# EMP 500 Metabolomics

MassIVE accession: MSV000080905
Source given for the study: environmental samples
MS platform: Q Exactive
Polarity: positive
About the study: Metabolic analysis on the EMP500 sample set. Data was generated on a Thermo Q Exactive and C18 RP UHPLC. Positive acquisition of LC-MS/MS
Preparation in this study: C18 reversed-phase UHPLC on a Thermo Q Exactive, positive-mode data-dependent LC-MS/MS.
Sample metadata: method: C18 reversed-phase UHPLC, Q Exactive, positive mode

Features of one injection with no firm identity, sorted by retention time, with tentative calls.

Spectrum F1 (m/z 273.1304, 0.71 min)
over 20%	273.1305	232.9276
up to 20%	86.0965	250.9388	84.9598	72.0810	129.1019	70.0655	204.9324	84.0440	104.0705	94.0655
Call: Fragments with one fitting formula: 104.0705 C4H10NO2+, 86.0965 C5H12N+, 84.0440 C4H6NO+, 72.0810 C4H10N+, 70.0655 C4H8N+. Possible markers: 86.0965 (leucine or isoleucine immonium), 70.0655 (proline immonium).

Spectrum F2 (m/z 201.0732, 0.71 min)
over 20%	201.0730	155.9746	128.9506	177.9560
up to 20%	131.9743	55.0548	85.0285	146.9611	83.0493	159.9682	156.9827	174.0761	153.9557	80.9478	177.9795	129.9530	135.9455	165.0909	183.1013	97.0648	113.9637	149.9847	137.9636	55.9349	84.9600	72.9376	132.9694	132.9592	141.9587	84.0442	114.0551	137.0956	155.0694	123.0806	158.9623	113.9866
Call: Reads as inorganic or metal-containing ion.

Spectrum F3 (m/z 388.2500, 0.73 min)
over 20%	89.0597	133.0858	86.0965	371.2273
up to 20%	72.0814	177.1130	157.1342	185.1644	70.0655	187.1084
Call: Fragments with one fitting formula: 157.1342 C8H17N2O+, 133.0858 C6H13O3+, 89.0597 C4H9O2+, 86.0965 C5H12N+, 72.0814 C4H10N+. Possible markers: 133.0858 (polyethylene glycol unit), 89.0597 (polyethylene glycol unit), 86.0965 (leucine or isoleucine immonium).

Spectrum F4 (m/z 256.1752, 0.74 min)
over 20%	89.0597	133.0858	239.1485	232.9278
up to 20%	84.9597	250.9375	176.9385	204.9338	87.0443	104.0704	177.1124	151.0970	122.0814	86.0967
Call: [M+NH4]+ of C10H22O6; probably pentaethylene glycol, OCCOCCOCCOCCOCCO or a near isomer. Likely class: Organooxygen compounds.
Structure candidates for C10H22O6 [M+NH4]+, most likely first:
41% pentaethylene glycol, OCCOCCOCCOCCOCCO
59% not listed
Assigned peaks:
87.0443 C4H7O2+
89.0597 C4H9O2+
133.0858 C6H13O3+
151.0970 C6H15O4+
177.1124 C8H17O4+ loss of C2H9NO2
239.1485 C10H23O6+ loss of NH3

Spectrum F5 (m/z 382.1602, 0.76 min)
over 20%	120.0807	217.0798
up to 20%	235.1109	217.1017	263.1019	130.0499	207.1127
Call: Ion C17H24N3O7+, likely [M+H]+ of C17H23N3O7; structure open. This scan alone may not settle the call.
Assigned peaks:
120.0807 C8H10N+
130.0499 C5H8NO3+
207.1127 C11H15N2O2+
235.1109 C15H13N3+•
263.1019 C13H15N2O4+

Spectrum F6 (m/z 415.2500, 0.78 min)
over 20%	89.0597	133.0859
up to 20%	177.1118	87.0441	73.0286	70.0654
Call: Fragments with one fitting formula: 133.0859 C6H13O3+, 89.0597 C4H9O2+, 87.0441 C4H7O2+, 73.0286 C3H5O2+, 70.0654 C4H8N+. Possible markers: 133.0859 (polyethylene glycol unit), 89.0597 (polyethylene glycol unit).

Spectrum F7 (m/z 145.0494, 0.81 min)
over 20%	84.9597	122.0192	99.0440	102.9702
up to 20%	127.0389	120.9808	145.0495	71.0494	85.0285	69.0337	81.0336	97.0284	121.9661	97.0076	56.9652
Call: Ion formula probably C6H9O4+. Much of the strong signal is not assigned to this ion.

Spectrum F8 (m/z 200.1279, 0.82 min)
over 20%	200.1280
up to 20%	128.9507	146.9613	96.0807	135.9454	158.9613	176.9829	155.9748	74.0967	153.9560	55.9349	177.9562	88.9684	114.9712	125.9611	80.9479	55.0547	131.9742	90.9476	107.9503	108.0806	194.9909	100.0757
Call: Composition C10H18NO3+; not identified further. This scan alone may not settle the call.

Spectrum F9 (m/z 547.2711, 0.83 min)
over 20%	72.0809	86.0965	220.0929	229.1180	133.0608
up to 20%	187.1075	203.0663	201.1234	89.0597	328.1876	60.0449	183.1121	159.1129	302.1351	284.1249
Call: Ion formula probably C22H39N6O10+.
Structure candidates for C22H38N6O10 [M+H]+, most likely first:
10% CC(C)CC(NC(=O)C(CC(=O)O)NC(=O)C(N)C(C)C)C(=O)NC(CO)C(=O)NC(CC(N)=O)C(=O)O (in silico)
90% not listed
Assigned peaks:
60.0449 C2H6NO+
72.0809 C4H10N+
86.0965 C5H12N+
89.0597 C4H9O2+
133.0608 C4H9N2O3+
159.1129 C7H15N2O2+
183.1121 C9H15N2O2+
187.1075 C8H15N2O3+
201.1234 C9H17N2O3+
203.0663 C7H11N2O5+
220.0929 C7H14N3O5+
229.1180 C10H17N2O4+
284.1249 C12H18N3O5+
302.1351 C12H20N3O6+
328.1876 C15H26N3O5+

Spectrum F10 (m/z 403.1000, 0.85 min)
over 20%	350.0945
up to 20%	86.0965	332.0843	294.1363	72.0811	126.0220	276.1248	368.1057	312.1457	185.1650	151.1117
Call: Fragments with one fitting formula: 86.0965 C5H12N+, 72.0811 C4H10N+. Possible markers: 86.0965 (leucine or isoleucine immonium).

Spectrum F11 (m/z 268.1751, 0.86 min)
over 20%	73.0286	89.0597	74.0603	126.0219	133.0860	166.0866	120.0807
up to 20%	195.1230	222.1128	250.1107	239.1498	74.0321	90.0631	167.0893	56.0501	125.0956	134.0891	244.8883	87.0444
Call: Ion C11H26NO6+, likely [M+H]+ of C11H25NO6; structure open.
Structure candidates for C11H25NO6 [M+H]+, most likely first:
17% NCOCCOCCOCCOCCOCCO (in silico)
83% not listed
Assigned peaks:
56.0501 C3H6N+
73.0286 C3H5O2+
74.0603 C3H8NO+
87.0444 C4H7O2+
89.0597 C4H9O2+
120.0807 C8H10N+
125.0956 C8H13O+
133.0860 C6H13O3+
166.0866 C9H12NO2+
195.1230 C8H19O5+ loss of C3H7NO
239.1498 C10H23O6+ loss of CH3N

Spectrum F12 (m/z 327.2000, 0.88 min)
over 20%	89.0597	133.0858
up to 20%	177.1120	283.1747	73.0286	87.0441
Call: Likely heptaethylene glycol, OCCOCCOCCOCCOCCOCCOCCO (C14H30O8, [M+H]+). Likely class: Organooxygen compounds.
Structure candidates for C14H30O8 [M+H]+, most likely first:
74% heptaethylene glycol, OCCOCCOCCOCCOCCOCCOCCO
26% not listed
Assigned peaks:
73.0286 C3H5O2+
87.0441 C4H7O2+
89.0597 C4H9O2+ (piece *CCOCCO)
133.0858 C6H13O3+ (piece *CCOCCOCCO)
177.1120 C8H17O4+ (piece *CCOCCOCCOCCO)
283.1747 C12H27O7+ loss of C2H4O

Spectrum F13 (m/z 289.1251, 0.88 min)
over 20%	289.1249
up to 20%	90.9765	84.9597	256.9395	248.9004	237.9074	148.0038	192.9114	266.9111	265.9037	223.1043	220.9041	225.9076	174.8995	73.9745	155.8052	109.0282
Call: Reads as inorganic or metal-containing ion.

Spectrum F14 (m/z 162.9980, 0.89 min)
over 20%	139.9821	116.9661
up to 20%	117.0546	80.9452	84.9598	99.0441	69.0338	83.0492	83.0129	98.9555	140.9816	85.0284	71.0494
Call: Reads as inorganic or metal-containing ion. This scan alone may not settle the call.

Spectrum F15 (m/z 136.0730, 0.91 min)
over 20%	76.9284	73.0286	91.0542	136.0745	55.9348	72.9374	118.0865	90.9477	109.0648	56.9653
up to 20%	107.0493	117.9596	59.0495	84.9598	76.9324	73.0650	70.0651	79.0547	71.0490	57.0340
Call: Composition C6H11NNaO+; not identified further. This ion alone may not settle the call.

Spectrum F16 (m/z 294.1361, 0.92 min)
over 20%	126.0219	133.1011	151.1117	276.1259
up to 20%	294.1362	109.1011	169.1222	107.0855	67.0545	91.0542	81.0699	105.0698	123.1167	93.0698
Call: Tentatively the lipid FA 10:1;O amide of taurine (C12H23NO5S, [M+H]+).
Assigned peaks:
67.0545 C5H7+
81.0699 C6H9+
91.0542 C7H7+
93.0698 C7H9+
105.0698 C8H9+
107.0855 C8H11+
109.1011 C8H13+
123.1167 C9H15+
126.0219 C2H8NO3S+
133.1011 C10H13+
151.1117 C10H15O+
169.1222 C10H17O2+
276.1259 C12H22NO4S+ loss of H2O
294.1362 C12H24NO5S+ precursor
